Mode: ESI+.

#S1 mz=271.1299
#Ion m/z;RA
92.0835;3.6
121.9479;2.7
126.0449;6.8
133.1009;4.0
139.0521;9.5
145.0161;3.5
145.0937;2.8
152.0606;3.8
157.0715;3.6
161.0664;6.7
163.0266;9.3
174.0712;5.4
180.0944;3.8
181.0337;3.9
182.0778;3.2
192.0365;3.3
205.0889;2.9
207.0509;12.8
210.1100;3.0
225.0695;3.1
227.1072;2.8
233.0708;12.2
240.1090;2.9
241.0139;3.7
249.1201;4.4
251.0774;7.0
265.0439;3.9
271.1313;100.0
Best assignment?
Fragments with one fitting formula: 133.1009 C10H13+. No confident formula. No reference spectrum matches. Observed at 0.7 min.

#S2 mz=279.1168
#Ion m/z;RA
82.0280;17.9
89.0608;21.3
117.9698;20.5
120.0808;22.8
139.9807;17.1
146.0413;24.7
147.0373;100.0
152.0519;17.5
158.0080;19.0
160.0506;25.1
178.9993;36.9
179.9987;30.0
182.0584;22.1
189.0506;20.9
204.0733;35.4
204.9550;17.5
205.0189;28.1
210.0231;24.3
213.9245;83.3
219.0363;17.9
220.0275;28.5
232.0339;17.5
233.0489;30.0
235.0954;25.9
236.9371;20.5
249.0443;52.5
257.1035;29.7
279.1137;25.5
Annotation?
Fragments with one fitting formula: 120.0808 C8H10N+, 82.0280 C4H4NO+. No confident formula. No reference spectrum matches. Observed at 0.7 min.

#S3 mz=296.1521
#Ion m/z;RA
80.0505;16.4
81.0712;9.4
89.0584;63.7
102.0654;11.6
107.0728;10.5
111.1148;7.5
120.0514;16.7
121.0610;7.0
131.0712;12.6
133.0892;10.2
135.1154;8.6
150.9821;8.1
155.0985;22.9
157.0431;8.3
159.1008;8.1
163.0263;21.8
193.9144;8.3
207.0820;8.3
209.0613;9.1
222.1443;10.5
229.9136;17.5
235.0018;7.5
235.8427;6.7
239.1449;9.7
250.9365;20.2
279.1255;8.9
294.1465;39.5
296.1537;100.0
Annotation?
Losses from the precursor: NH3 to 279.1255. Fragments with one fitting formula: 102.0654 C3H8N3O+. No confident formula. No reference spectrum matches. Observed at 1.0 min.

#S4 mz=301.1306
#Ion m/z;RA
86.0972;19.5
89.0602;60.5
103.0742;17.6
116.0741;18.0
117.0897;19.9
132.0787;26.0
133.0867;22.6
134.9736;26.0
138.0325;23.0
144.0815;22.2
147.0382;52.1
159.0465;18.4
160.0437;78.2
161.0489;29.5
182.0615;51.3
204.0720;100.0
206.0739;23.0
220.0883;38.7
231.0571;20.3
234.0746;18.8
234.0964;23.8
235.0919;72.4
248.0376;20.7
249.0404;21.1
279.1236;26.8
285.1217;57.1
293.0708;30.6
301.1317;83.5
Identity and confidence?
Fragments with one fitting formula: 89.0602 C4H9O2+. No confident formula. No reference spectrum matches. Observed at 1.0 min.

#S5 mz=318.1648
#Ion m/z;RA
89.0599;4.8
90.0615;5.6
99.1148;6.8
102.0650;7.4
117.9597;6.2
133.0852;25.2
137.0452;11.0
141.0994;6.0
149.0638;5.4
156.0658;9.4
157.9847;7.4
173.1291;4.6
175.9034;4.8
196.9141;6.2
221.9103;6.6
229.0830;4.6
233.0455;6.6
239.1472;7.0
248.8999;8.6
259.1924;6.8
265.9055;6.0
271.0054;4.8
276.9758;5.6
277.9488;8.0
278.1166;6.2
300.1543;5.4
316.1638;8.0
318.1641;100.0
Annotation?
Losses from the precursor: H2O to 300.1543. Fragments with one fitting formula: 156.0658 C7H10NO3+, 137.0452 C5H5N4O+, 89.0599 C4H9O2+. No confident formula. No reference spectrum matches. Observed at 1.1 min.

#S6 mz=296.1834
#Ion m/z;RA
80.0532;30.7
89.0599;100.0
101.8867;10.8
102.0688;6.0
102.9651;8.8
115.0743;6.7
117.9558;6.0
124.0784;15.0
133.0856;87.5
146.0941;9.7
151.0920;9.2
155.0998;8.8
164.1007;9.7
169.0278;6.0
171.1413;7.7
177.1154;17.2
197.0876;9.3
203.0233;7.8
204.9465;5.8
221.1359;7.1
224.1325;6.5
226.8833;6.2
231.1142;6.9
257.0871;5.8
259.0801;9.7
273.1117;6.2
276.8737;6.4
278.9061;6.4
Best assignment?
Fragments with one fitting formula: 133.0856 C6H13O3+, 89.0599 C4H9O2+. No confident formula. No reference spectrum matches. Observed at 1.2 min.

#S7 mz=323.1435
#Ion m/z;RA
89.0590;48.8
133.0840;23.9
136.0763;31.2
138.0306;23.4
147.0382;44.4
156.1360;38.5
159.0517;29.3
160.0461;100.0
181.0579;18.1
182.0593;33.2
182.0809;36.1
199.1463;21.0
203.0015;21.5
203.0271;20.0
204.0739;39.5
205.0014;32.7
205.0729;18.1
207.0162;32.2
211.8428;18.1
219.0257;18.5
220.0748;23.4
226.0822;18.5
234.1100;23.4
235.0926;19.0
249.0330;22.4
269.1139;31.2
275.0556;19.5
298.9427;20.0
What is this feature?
Fragments with one fitting formula: 89.0590 C4H9O2+. No confident formula. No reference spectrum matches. Observed at 1.3 min.

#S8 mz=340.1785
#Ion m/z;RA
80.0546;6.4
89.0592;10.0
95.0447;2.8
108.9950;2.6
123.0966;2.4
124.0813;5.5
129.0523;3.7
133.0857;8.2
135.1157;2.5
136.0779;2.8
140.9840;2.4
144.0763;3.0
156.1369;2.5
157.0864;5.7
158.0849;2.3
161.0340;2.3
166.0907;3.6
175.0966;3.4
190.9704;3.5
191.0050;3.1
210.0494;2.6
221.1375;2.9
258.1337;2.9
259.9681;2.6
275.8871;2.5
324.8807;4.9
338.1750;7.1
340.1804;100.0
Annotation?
Fragments with one fitting formula: 144.0763 C5H10N3O2+, 135.1157 C10H15+, 133.0857 C6H13O3+, 89.0592 C4H9O2+. No confident formula. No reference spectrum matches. Observed at 1.4 min.

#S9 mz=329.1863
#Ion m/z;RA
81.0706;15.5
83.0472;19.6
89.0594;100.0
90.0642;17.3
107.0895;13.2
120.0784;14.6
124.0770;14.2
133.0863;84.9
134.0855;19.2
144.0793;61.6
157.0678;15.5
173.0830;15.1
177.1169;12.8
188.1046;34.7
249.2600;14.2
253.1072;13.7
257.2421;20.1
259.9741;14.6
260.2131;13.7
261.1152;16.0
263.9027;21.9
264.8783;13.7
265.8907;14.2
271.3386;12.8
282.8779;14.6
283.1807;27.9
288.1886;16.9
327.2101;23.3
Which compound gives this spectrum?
Tentative composition C19H25N2O3+. Some main peaks are unassigned, so the spectrum may be mixed. Observed at 1.5 min.

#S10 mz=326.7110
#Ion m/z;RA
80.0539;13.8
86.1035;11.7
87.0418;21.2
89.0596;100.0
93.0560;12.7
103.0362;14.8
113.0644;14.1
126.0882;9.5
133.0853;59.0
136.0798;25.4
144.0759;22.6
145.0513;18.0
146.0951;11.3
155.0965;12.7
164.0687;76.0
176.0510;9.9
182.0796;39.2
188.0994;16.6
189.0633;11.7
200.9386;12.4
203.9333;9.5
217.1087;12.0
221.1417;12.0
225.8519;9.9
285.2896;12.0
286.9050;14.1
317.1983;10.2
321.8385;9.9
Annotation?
Fragments with one fitting formula: 89.0596 C4H9O2+. No confident formula. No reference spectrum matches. Observed at 1.7 min.

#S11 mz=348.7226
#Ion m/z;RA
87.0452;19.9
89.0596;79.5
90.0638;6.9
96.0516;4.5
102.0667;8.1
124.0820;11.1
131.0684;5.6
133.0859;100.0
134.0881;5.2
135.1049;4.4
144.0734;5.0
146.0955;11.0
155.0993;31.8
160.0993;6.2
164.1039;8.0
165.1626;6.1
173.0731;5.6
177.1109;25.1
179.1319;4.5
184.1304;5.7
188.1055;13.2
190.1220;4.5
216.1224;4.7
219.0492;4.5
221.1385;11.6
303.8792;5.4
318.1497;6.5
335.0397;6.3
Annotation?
Fragments with one fitting formula: 146.0955 C10H12N+, 133.0859 C6H13O3+, 89.0596 C4H9O2+. No confident formula. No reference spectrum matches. Observed at 2.1 min.

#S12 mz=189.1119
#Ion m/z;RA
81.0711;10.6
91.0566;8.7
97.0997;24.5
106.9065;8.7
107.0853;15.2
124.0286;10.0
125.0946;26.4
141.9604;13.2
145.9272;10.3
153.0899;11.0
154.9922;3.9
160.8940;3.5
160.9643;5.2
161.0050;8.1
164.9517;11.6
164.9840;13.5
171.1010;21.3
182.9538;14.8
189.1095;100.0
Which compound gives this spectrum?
Losses from the precursor: H2O to 171.1010, 2 H2O to 153.0899, CH2O2 + H2O to 125.0946. Fragments with one fitting formula: 171.1010 C9H15O3+. No confident formula. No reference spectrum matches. Observed at 2.2 min.

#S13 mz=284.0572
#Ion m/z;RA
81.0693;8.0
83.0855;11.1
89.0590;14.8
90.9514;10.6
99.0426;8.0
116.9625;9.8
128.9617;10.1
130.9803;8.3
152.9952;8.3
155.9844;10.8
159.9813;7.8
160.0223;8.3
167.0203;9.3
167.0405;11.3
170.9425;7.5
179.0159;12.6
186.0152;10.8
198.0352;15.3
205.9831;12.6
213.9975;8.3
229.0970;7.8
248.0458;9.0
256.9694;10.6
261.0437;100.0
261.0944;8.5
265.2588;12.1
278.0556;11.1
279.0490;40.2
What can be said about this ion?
Fragments with one fitting formula: 89.0590 C4H9O2+, 83.0855 C6H11+, 81.0693 C6H9+. No confident formula. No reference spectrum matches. Observed at 2.2 min.

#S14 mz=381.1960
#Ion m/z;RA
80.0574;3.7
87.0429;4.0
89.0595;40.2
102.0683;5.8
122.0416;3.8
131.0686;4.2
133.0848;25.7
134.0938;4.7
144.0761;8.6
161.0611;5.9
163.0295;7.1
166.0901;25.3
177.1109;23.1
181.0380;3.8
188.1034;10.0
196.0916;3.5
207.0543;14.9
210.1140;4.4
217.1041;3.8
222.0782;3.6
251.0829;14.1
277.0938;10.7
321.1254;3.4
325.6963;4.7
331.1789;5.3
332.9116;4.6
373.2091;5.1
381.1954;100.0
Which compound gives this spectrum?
Fragments with one fitting formula: 144.0761 C5H10N3O2+, 89.0595 C4H9O2+. No confident formula. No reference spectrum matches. Observed at 2.2 min.

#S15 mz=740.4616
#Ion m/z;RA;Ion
87.0443;7.9;C4H7O2+
89.0594;54.4;C4H9O2+
131.0695;11.4;C6H11O3+
133.0849;54.3;C6H13O3+
134.0902;4.0;
175.0960;4.2;C8H15O4+
177.1106;30.5;
178.1091;6.7;
221.1395;12.0;C13H19NO2+•
265.1642;12.8;C12H25O6+
266.1633;3.8;
283.1751;4.1;C12H27O7+
307.1730;3.5;C14H27O7+
309.1919;5.2;
351.2015;4.5;C16H31O8+
353.2141;7.3;
354.2247;3.0;
371.2350;3.6;C27H31O+
397.2366;5.5;C25H33O4+
436.3403;3.1;
441.2660;4.0;
442.2746;3.3;
529.3143;3.5;
635.3842;3.5;C28H59O15+
723.4336;80.0;C32H67O17+ loss of NH3
724.4365;10.0;
725.4379;5.8;
740.4637;100.0;C32H70NO17+ (precursor)
What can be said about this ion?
Tentatively HO-PEG16-OH, OCCOCCOCCOCCOCCOCCOCCOCCOCCOCCOCCOCCOCCOCCOCCOCCO (C32H66O17, [M+NH4]+). Class: Organooxygen compounds. Estimated probability 0.67. Observed at 2.2 min.
Possible structures for C32H66O17 [M+NH4]+ (probability): HO-PEG16-OH, OCCOCCOCCOCCOCCOCCOCCOCCOCCOCCOCCOCCOCCOCCOCCOCCO (67%); not listed (33%)

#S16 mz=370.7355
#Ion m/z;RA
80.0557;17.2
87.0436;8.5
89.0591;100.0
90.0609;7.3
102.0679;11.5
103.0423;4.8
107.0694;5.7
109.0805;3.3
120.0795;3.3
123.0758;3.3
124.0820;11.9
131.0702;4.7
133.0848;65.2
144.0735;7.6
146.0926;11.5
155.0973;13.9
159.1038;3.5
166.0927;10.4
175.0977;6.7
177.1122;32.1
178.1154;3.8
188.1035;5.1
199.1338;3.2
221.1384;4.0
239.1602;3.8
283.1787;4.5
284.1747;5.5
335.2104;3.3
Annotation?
Fragments with one fitting formula: 107.0694 C4H11O3+, 89.0591 C4H9O2+, 87.0436 C4H7O2+. No confident formula. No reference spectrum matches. Observed at 2.2 min.

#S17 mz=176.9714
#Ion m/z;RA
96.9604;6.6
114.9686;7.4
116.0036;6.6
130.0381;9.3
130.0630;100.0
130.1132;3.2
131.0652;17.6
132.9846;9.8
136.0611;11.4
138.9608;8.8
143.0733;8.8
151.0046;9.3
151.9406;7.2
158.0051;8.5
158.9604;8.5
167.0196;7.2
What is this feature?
Tentative composition CH7O6P2+. Some main peaks are unassigned, so the spectrum may be mixed. Observed at 2.4 min.

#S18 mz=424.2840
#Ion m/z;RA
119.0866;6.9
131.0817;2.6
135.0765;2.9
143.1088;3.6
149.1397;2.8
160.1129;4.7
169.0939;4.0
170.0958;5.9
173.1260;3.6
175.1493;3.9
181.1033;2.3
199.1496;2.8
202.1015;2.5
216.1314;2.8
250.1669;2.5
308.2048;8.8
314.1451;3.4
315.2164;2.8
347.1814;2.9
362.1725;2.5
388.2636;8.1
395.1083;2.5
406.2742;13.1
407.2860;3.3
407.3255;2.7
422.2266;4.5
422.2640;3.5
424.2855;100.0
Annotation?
Tentative composition C27H38NO3+. Observed at 2.9 min.

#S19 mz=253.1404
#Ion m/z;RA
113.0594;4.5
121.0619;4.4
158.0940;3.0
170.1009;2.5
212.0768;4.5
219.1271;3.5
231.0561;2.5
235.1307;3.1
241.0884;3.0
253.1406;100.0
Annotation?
Tentative composition C12H22NaO4+. Observed at 2.9 min.

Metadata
Organism: Homo sapiens
Instrument: maXis
Preparation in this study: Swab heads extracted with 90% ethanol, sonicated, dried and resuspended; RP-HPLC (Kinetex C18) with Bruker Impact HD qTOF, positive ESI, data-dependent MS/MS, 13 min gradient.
Method: RP C18 LC-MS/MS positive, maXis qTOF
Material: feces (swab extract)
Extract: 90% ethanol
Data set: AMG 500 antibiotics 09222016
Repository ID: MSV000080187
